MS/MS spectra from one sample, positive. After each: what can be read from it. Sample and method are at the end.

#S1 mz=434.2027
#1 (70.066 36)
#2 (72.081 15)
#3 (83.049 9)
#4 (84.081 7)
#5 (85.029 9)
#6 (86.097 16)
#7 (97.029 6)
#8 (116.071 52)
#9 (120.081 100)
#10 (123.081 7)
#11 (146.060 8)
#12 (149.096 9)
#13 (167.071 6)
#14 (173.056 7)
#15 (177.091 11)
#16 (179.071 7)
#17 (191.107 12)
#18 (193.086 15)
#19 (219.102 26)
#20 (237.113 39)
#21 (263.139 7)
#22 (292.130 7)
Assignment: The ion is C19H32NO10+. This scan alone may not settle the call. (p = 0.96). Retention 139 s.

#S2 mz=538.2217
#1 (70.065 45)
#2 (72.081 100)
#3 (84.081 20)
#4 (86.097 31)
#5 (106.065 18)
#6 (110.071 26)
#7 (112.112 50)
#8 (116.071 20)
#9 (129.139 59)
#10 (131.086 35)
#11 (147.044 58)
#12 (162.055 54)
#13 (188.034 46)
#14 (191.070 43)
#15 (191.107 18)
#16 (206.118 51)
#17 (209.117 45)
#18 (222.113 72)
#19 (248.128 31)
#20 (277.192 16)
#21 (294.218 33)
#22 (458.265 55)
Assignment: Precursor loses SO3 to 458.265. Likely formula C25H35N3O8S ([M+H]+, ion C25H36N3O8S+). This scan alone may not settle the call. (p = 0.89). Retention 143 s.

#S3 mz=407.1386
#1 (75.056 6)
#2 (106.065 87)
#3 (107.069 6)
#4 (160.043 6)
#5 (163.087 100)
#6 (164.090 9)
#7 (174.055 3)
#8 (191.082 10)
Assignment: [M+H]+ of C18H22N4O5S; a weak lead is CNC(=O)NC(C(=O)NC1C(=O)N2C1SC(C)(C)C2C(=O)O)c1ccccc1 or something close to it. Likely class: Peptidomimetics. (p = 0.52). Retention 144 s.
Ranked candidates for C18H22N4O5S [M+H]+: CC1(C)SC2C(NC(=O)C(NC(=O)CN)c3ccccc3)C(=O)N2C1C(=O)O (0.30) | CNC(=O)NC(C(=O)NC1C(=O)N2C1SC(C)(C)C2C(=O)O)c1ccccc1 (0.11) | something else (0.59)

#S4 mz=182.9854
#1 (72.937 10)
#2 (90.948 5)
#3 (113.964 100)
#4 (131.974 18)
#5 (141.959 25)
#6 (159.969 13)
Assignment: Reads as inorganic or metal-containing ion. (p = 0.80). Retention 144 s.

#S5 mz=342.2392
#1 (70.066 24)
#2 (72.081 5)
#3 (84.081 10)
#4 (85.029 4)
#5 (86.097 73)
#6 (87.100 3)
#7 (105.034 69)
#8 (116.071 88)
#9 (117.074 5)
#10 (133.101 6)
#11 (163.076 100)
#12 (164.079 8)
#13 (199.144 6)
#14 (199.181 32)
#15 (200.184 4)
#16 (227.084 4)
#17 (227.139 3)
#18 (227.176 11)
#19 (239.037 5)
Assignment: [M+H]+ of C17H31N3O4; a weak lead is Ile-Ile-Pro, CCC(C)C(N)C(=O)NC(C(=O)N1CCCC1C(=O)O)C(C)CC or something close to it. (p = 0.52). Retention 141 s.
Ranked candidates for C17H31N3O4 [M+H]+: Ile-Ile-Pro, CCC(C)C(N)C(=O)NC(C(=O)N1CCCC1C(=O)O)C(C)CC (0.06) | Ile-Leu-Pro, CCC(C)C(N)C(=O)NC(CC(C)C)C(=O)N1CCCC1C(=O)O (0.04) | something else (0.90)

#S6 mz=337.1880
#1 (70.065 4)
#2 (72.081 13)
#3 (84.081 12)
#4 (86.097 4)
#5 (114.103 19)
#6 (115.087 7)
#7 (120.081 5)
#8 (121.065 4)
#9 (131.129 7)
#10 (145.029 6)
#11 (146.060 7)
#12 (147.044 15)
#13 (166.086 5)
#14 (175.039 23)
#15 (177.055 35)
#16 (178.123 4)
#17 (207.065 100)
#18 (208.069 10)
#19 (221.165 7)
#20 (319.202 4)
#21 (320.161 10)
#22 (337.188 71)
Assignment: Likely Sinapoylagmatine, COc1cc(C=CC(=O)NCCCCN=C(N)N)cc(OC)c1O or a close isomer (C16H24N4O4, [M+H]+). Likely class: Cinnamic acids and derivatives. (p = 0.86). Retention 138 s.
Ranked candidates for C16H24N4O4 [M+H]+: Sinapoylagmatine, COc1cc(C=CC(=O)NCCCCN=C(N)N)cc(OC)c1O (0.32) | something else (0.68)

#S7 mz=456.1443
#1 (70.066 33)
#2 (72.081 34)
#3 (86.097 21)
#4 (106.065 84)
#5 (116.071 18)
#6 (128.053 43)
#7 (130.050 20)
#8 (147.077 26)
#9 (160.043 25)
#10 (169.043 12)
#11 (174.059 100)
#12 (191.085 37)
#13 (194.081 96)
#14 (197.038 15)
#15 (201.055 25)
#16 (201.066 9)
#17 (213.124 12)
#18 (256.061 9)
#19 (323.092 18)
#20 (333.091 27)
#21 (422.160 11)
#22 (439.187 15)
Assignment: Fragments with one fitting formula: 147.077 C5H11N2O3+, 106.065 C7H8N+, 86.097 C5H12N+, 72.081 C4H10N+, 70.066 C4H8N+. Possible markers: 70.066 (proline immonium). Ranked ion formulas (unconfirmed): C19H26N3O8S+, score 0.67. If right, neutral C19H25N3O8S, [M+H]+. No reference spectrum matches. Retention 138 s.

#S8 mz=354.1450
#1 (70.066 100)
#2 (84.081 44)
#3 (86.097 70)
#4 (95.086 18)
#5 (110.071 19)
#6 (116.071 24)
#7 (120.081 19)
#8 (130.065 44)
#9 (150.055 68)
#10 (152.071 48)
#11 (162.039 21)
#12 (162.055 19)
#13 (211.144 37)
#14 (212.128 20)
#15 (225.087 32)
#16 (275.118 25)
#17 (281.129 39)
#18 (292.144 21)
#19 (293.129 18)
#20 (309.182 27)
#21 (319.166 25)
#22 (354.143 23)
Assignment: Likely formula C19H19N3O4 ([M+H]+, ion C19H20N3O4+). (p = 0.73). Retention 143 s.
Ranked candidates for C19H19N3O4 [M+H]+: Cc1ncc(CO)c(C2NC(C(=O)O)Cc3c2[nH]c2ccccc32)c1O (0.36) | Cc1ncc(CO)c(C=NC(Cc2c[nH]c3ccccc23)C(=O)O)c1O (0.09) | O=C(O)C1=CC(=CC=NC(Cc2c[nH]c3ccccc23)C(=O)O)CCN1 (0.07) | something else (0.48)

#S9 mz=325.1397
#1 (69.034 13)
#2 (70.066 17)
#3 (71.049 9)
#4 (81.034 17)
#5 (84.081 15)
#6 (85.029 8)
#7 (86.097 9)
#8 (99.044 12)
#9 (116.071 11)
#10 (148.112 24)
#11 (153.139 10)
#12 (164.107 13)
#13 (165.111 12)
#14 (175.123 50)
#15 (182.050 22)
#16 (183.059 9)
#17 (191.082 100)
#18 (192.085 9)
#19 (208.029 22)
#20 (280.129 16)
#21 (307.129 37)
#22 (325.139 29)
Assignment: Precursor loses H2O to 307.129. Likely Quinoxalinedione + 2Methyl +, Cc1cc2[nH]c(=O)c(=O)n(CC(O)C(O)C(O)CO)c2cc1C or a close isomer (C15H20N2O6, [M+H]+). (p = 0.74). Retention 138 s.
Ranked candidates for C15H20N2O6 [M+H]+: Quinoxalinedione + 2Methyl +, Cc1cc2[nH]c(=O)c(=O)n(CC(O)C(O)C(O)CO)c2cc1C (0.45) | Cc1cc2[nH]c(=O)c(=O)n(C(O)C(O)C(O)CCO)c2cc1C (in silico) (0.04) | something else (0.51)

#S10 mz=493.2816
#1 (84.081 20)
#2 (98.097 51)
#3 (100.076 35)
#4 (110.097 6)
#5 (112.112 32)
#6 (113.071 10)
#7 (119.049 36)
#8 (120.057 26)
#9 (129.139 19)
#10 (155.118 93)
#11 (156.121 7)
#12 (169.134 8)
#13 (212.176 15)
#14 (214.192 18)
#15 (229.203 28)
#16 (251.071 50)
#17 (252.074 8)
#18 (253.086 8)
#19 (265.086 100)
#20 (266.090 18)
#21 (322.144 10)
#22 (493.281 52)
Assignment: [M+H]+ of C28H36N4O4; a weak lead is O=C1C2c3cc(ccc3OC2c2ccc(O)cc2)C2CC(O)=NCCCN1CCCCNCCCN2 or something close to it. (p = 0.52). Retention 139 s.
Ranked candidates for C28H36N4O4 [M+H]+: O=C1C2c3cc(ccc3OC2c2ccc(O)cc2)C2CC(O)=NCCCN1CCCCNCCCN2 (0.37) | O=C1CC2NCCCCNCCCN(CCCN1)C(=O)C1c3cc2ccc3OC1c1ccc(O)cc1 (0.08) | O=C1CC2NCCCNCCCCN(CCCN1)C(=O)C=Cc1ccc(O)c(c1)Oc1ccc2cc1 (0.08) | O=C1CC2NCCCNCCCCN(CCCN1)C(=O)C1c3c(cccc32)OC1c1ccc(O)cc1 (0.06) | something else (0.41)

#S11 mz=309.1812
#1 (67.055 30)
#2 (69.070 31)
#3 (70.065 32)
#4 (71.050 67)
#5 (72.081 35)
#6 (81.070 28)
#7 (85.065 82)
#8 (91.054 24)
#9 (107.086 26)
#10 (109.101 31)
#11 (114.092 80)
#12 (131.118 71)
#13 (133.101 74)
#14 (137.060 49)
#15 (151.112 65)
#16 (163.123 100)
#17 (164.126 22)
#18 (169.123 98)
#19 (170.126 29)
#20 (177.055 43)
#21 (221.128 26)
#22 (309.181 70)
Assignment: Precursor loses C6H10O4 to 163.123. Likely formula C16H24N2O4 ([M+H]+, ion C16H25N2O4+). This scan alone may not settle the call. (p = 0.93). Retention 139 s.
Ranked candidates for C16H24N2O4 [M+H]+: COc1cc(CCC(=O)NCCCCNC(C)=O)ccc1O (in silico) (0.20) | something else (0.80)

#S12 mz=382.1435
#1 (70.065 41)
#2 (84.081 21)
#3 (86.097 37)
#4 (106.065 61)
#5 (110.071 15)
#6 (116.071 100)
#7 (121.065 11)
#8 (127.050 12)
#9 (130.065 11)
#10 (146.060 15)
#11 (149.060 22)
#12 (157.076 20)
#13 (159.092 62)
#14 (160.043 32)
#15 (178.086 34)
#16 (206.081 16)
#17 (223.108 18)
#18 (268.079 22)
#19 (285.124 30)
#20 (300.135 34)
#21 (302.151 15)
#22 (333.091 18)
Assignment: Likely formula C17H23N3O5S ([M+H]+, ion C17H24N3O5S+). (p = 0.76). Retention 141 s.
Ranked candidates for C17H23N3O5S [M+H]+: Cys-Tyr-Pro, NC(CS)C(=O)NC(Cc1ccc(O)cc1)C(=O)N1CCCC1C(=O)O (0.14) | CC1(C)SC(CC(NC(=O)C(N)c2ccccc2)C(=O)O)NC1C(=O)O (0.05) | NC(C(=O)NC(CS)C(=O)N1CCCC1C(=O)O)C(O)c1ccccc1 (in silico) (0.03) | something else (0.78)

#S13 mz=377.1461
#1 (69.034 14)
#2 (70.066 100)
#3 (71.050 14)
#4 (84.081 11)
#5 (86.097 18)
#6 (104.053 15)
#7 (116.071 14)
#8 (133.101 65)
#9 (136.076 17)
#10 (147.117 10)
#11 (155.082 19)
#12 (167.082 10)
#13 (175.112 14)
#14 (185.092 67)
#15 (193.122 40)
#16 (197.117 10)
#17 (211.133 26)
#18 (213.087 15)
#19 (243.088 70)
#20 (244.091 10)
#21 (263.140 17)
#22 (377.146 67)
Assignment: [M+H]+ of C17H20N4O6; best candidate, uncertain: Riboflavin, Cc1cc2nc3c(=O)[nH]c(=O)nc-3n(CC(O)C(O)C(O)CO)c2cc1C. Likely class: Pteridines and derivatives. (p = 0.52). Retention 138 s.
Ranked candidates for C17H20N4O6 [M+H]+: Riboflavin, Cc1cc2nc3c(=O)[nH]c(=O)nc-3n(CC(O)C(O)C(O)CO)c2cc1C (0.52) | Cc1cc2nc3[nH]c(=O)n(CC(O)C(O)C(O)CO)c(=O)c3nc2cc1C (0.11) | Cc1cccc2c1nc1c(=O)n(C)c(=O)nc-1n2CC(O)C(O)C(O)CO (0.07) | Cc1cc2nc(-c3nnco3)c(=O)n(CC(O)C(O)C(O)CO)c2cc1C (0.06) | Cc1ccc2c(nc3c(=O)[nH]c(=O)nc-3n2CC(O)C(O)C(O)CO)c1C (0.05) | something else (0.19)

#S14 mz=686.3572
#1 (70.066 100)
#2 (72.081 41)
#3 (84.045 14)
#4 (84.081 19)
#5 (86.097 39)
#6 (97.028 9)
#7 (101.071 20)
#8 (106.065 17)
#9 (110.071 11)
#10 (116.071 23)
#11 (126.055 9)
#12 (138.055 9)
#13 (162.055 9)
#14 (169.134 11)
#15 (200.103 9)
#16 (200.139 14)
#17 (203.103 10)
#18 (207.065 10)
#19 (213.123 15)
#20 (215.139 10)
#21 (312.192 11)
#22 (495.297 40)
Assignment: Fragments with one fitting formula: 116.071 C5H10NO2+, 101.071 C4H9N2O+, 86.097 C5H12N+, 72.081 C4H10N+, 70.066 C4H8N+. Possible markers: 86.097 (leucine or isoleucine immonium), 70.066 (proline immonium). No formula scored well. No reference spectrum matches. Retention 137 s.

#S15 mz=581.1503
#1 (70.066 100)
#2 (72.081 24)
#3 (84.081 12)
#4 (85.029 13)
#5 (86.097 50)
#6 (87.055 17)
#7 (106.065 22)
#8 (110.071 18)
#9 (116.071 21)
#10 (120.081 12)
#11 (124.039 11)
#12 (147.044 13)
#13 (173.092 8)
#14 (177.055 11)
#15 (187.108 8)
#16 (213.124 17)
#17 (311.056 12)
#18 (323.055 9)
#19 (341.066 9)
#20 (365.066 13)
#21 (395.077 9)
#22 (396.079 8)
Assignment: Fragments with one fitting formula: 116.071 C5H10NO2+, 106.065 C7H8N+, 86.097 C5H12N+, 72.081 C4H10N+, 70.066 C4H8N+. Possible markers: 86.097 (leucine or isoleucine immonium), 70.066 (proline immonium). No formula scored well. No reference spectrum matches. Retention 142 s.

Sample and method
Organism or sample type: Mus musculus
Instrument: Q Exactive
Preparation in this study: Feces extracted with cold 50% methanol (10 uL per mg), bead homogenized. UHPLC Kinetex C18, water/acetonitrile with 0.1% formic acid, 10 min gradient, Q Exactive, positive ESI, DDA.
Material: feces
Method: C18 positive mode DDA Q Exactive
Dataset: Maternal Infant Mouse Antibiotics
Tags: antibiotics, milk
Accession: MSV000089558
